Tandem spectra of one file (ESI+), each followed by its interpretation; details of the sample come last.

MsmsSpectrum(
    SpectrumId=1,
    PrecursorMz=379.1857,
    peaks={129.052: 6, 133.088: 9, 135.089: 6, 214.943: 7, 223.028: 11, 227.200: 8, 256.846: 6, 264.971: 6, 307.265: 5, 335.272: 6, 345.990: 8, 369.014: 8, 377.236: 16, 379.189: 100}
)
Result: Tentative composition C22H28NaO4+. This scan alone may not settle the call. RT 337 s.

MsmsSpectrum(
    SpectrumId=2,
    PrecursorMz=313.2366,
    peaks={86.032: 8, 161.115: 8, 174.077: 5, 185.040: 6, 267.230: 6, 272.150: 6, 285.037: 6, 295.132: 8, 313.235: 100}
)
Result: The ion is C18H33O4+. This scan alone may not settle the call. RT 338 s.

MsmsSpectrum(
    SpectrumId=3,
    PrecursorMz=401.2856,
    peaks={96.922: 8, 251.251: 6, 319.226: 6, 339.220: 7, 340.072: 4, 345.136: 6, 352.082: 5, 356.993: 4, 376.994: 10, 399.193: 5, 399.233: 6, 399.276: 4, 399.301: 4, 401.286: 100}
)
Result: Tentative composition C20H42NaO6+. Another ion of the same compound would help confirm this. RT 339 s.

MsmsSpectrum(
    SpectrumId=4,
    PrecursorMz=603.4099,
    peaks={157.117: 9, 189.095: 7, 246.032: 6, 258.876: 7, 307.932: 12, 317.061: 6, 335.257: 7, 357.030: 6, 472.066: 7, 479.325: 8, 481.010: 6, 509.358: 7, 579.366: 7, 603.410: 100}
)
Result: Tentative composition C30H60NaO10+. Another ion of the same compound would help confirm this. RT 358 s.

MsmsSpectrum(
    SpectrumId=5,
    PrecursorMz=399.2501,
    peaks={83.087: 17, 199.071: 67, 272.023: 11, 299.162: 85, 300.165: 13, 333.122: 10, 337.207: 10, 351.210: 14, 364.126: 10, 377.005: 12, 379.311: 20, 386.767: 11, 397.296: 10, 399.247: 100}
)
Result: [M+H]+ of C18H39O7P; a weak lead is Tri(butoxyethyl)phosphate, CCCCOCCOP(=O)(OCCOCCCC)OCCOCCCC or something close to it. RT 365 s.

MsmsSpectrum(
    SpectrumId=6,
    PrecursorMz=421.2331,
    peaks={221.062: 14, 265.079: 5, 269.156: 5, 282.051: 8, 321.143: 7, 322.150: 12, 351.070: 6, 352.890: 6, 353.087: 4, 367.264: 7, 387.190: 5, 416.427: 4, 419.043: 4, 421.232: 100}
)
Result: Tentative composition C18H39NaO7P+. RT 365 s.

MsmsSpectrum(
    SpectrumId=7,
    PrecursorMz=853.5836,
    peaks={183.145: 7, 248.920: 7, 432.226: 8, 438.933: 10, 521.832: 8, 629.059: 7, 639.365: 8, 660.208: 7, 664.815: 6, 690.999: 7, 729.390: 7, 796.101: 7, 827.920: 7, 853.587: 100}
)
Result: Tentative composition C42H86NaO15+. Another ion of the same compound would help confirm this. RT 366 s.

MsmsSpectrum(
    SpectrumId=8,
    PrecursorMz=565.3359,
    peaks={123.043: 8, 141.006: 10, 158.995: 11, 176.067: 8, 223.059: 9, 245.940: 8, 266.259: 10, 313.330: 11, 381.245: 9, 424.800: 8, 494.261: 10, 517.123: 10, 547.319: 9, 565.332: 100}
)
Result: Tentative composition C29H50NaO9+. Another ion of the same compound would help confirm this. RT 383 s.

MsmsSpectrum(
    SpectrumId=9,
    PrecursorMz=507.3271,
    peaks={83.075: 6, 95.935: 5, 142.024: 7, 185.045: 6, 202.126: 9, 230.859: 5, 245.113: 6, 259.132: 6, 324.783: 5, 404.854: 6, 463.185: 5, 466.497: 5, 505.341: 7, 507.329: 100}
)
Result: The ion is C27H48NaO7+. This scan alone may not settle the call. RT 385 s.

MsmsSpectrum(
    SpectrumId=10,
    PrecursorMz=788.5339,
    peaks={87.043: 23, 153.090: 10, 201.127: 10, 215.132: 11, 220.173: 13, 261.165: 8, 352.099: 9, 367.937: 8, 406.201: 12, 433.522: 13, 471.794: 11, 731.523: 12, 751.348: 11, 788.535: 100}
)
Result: The ion is C38H78NO15+. This scan alone may not settle the call. RT 402 s.

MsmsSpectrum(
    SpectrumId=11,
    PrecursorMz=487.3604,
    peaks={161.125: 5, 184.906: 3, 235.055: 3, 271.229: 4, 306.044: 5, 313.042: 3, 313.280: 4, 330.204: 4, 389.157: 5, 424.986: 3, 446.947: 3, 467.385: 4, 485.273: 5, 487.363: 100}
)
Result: Tentative composition C25H52NaO7+. Another ion of the same compound would help confirm this. RT 404 s.

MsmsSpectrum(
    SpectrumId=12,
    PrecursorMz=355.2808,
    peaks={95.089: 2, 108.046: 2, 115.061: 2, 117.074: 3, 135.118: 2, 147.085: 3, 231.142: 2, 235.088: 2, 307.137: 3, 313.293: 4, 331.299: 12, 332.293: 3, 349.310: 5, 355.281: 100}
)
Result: The ion is C19H40NaO4+. Another ion of the same compound would help confirm this. RT 405 s.

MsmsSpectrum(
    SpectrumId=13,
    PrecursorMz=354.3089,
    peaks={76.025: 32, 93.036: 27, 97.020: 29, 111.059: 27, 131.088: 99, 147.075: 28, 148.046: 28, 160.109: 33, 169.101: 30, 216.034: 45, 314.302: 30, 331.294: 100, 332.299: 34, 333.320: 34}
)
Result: Fragments with one fitting formula: 147.075 C5H11N2O3+. RT 412 s.

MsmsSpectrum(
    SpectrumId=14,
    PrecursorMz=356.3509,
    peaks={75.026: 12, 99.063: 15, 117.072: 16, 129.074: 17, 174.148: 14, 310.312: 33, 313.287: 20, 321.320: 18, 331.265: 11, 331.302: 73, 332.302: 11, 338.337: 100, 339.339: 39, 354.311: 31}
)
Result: The ion is C22H46NO2+. This scan alone may not settle the call. Some main peaks are unassigned, so the spectrum may be mixed. RT 427 s.

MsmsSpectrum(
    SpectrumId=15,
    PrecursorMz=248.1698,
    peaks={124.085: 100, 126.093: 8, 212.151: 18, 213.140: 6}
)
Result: Tentative composition C12H19N6+. The selected precursor is its M+1 isotope peak. RT 427 s.

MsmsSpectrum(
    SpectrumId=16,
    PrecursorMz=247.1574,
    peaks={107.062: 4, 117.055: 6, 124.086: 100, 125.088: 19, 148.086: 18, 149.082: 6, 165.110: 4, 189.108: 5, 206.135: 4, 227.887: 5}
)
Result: Unknown. RT 432 s.

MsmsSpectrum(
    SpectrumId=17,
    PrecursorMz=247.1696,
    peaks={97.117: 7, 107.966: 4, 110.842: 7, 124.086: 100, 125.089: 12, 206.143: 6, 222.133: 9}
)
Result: Tentative composition C16H23O2+. This scan alone may not settle the call. Some main peaks are unassigned, so the spectrum may be mixed. RT 436 s.

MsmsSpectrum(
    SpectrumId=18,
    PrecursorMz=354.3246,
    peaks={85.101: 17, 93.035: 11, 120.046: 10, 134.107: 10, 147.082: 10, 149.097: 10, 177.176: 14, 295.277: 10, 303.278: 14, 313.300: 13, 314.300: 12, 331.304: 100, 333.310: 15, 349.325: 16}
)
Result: Fragments with one fitting formula: 85.101 C6H13+. RT 446 s.

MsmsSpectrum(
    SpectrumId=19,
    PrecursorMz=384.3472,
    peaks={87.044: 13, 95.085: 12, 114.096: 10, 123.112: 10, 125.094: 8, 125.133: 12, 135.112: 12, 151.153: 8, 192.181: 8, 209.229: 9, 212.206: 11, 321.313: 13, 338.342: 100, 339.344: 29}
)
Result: [M+H]+ of C23H45NO3; a weak lead is 4-hydroxy-1-octadecylpyrrolidine-2-carboxylic acid, CCCCCCCCCCCCCCCCCCN1CC(O)CC1C(=O)O or something close to it. Confidence 0.64. RT 461 s.
Possible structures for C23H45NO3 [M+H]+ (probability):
  4-hydroxy-1-octadecylpyrrolidine-2-carboxylic acid, CCCCCCCCCCCCCCCCCCN1CC(O)CC1C(=O)O 0.18
  not listed 0.82
Peak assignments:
  87.044 = C4H7O2+
  95.085 = C7H11+
  321.313 = C22H41O+ (loss of CH5NO2)
  338.342 = C22H44NO+ (loss of CH2O2)

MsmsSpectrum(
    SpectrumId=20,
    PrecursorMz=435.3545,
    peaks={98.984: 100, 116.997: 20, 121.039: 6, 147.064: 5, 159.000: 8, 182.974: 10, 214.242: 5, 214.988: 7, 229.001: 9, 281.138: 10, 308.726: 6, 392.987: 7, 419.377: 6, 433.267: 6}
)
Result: Tentative composition C24H48N2NaO3+. This scan alone may not settle the call. Confidence 0.67. RT 466 s.
Possible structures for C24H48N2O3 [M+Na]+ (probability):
  2-amino-6-(octadecanoylamino)hexanoic acid, CCCCCCCCCCCCCCCCCC(=O)NCCCCC(N)C(=O)O 0.33
  not listed 0.67

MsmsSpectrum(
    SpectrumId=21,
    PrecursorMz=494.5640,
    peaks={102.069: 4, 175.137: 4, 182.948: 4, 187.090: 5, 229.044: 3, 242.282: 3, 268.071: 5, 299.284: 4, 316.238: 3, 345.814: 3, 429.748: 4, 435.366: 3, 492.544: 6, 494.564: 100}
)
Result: Tentative composition C34H72N+. This scan alone may not settle the call. RT 468 s.

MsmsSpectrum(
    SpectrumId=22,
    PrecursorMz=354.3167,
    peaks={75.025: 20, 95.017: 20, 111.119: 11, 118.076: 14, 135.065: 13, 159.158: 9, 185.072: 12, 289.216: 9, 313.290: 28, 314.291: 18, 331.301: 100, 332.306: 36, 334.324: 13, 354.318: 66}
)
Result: Not annotated. RT 474 s.

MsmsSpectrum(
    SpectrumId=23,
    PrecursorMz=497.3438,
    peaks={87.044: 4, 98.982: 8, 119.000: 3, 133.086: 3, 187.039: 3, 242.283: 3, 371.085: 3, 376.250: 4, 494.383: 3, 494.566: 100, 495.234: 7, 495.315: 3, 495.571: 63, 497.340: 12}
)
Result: Tentative composition C28H49O7+. This scan alone may not settle the call. Some main peaks are unassigned, so the spectrum may be mixed. RT 482 s.

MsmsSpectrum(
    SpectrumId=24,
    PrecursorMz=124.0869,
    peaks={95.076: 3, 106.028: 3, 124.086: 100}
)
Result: The ion is C6H10N3+. This scan alone may not settle the call. RT 500 s.

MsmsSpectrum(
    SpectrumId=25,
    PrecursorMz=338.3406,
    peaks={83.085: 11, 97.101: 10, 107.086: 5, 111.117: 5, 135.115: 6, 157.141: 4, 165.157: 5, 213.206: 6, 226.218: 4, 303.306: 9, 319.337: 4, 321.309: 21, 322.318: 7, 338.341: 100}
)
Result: The ion is C22H44NO+. RT 500 s.

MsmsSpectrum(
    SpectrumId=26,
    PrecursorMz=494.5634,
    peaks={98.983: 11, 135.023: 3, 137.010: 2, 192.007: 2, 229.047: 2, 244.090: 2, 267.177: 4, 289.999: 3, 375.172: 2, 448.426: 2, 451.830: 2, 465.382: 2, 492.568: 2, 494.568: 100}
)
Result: Tentative composition C34H72N+. This scan alone may not settle the call. RT 503 s.

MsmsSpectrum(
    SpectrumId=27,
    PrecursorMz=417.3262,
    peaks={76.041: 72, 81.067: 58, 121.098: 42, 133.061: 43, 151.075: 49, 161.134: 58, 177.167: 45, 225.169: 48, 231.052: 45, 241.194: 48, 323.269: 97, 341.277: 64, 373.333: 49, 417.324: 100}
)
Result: Unknown. RT 516 s.

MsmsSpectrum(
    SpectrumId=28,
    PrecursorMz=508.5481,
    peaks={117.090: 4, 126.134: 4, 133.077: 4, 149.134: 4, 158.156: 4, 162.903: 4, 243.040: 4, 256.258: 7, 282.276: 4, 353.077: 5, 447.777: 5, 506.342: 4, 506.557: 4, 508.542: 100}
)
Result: Tentative composition C34H70NO+. This scan alone may not settle the call. RT 519 s.

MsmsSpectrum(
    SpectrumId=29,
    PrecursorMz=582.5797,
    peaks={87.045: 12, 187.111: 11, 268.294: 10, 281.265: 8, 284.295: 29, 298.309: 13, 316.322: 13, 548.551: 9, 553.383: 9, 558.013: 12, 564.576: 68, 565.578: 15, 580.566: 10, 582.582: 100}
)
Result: Tentative composition C37H76NO3+. RT 521 s.

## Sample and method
MS platform: maXis
Study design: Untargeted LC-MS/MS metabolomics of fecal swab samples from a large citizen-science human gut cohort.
Run type: blank
Title: AmericanGut3K dataset
Tags: Fecal
Accession: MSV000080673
